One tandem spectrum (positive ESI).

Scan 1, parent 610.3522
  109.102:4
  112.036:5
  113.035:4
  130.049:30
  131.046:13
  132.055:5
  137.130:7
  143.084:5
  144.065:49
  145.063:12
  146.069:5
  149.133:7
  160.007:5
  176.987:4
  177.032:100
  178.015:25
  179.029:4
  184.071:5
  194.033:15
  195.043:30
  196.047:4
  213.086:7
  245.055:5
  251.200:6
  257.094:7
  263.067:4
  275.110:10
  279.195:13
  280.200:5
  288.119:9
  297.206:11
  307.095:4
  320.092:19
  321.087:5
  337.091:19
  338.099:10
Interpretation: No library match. Formula: undetermined. By mass alone: 149.133 C11H17+, 144.065 C6H10NO3+, 130.049 C5H8NO3+. RT 5.5 min.

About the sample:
Source given for the study: animalia
Acquired on: maXis
Preparation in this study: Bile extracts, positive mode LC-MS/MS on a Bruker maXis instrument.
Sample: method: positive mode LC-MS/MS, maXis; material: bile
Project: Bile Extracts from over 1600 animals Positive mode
